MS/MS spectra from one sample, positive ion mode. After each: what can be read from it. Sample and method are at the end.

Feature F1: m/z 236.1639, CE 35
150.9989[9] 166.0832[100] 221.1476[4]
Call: Ion formula probably C14H22NO2+. Much of the strong signal is not assigned to this ion. Observed at 30.3 min.

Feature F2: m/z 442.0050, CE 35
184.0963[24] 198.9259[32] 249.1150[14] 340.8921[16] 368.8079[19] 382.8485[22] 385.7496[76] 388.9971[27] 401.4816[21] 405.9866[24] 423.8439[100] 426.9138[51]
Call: Reads as inorganic or metal-containing ion. The spectrum may be mixed. Observed at 30.2 min.

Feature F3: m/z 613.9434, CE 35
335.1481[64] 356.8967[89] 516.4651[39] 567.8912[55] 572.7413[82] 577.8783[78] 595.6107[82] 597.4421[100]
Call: Reads as inorganic or metal-containing ion. Observed at 24.2 min.

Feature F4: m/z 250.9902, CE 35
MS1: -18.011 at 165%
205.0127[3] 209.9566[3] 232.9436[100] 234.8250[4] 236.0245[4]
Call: Reads as inorganic or metal-containing ion. Observed at 26.3 min.

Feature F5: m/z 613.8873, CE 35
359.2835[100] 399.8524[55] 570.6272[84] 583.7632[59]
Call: Reads as inorganic or metal-containing ion. The spectrum may be mixed. Observed at 29.3 min.

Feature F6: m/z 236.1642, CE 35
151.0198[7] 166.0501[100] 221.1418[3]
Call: Ion formula probably C14H22NO2+. Much of the strong signal is not assigned to this ion. Observed at 29.1 min.

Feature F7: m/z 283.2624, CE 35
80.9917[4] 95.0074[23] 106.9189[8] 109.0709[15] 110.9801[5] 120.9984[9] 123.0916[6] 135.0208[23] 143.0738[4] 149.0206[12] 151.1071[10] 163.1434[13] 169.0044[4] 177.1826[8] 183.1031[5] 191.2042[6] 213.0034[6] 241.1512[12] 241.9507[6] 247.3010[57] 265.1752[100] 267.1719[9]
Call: No confident formula. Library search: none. Observed at 30.2 min.

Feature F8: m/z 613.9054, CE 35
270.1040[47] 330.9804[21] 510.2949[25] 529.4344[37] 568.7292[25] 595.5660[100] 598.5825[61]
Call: Reads as inorganic or metal-containing ion. Observed at 28.2 min.

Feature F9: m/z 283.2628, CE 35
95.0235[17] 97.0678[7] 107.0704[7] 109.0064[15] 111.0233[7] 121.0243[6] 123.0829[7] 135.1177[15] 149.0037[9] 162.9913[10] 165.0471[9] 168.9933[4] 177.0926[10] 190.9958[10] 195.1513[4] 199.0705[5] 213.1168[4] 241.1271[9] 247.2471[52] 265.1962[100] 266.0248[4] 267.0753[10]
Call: Ion formula probably C18H35O2+. Much of the strong signal is not assigned to this ion. The spectrum may be mixed. Observed at 26.7 min.

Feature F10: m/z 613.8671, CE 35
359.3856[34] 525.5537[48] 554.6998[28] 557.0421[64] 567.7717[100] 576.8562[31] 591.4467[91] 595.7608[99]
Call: Reads as inorganic or metal-containing ion. Observed at 28.1 min.

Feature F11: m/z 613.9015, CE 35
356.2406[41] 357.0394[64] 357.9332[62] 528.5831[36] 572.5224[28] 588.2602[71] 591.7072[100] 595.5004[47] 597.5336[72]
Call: Reads as inorganic or metal-containing ion. The spectrum may be mixed. Observed at 25.6 min.

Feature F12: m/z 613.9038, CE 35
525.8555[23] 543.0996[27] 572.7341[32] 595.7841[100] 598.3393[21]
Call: Reads as inorganic or metal-containing ion. Observed at 26.8 min.

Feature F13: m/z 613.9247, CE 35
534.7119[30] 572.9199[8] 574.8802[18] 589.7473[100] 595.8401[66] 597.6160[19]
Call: Reads as inorganic or metal-containing ion. The spectrum may be mixed. Observed at 25.9 min.

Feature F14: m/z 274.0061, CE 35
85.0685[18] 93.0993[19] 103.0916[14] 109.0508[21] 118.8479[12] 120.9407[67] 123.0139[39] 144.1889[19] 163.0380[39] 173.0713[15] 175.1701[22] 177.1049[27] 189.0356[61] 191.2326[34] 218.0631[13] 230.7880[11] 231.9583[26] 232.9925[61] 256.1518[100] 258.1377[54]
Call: Neutral losses: C3H6 to 231.9583. No confident formula. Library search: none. Observed at 25.1 min.

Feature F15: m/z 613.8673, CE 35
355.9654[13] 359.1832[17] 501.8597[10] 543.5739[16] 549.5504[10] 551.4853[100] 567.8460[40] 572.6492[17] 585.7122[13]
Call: Reads as inorganic or metal-containing ion. Observed at 29.5 min.

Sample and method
MS platform: LTQ-FT (Thermo Fisher Scientific)
Sample: a blank or control run
Study: LC-MS analysis of parsley
Accession: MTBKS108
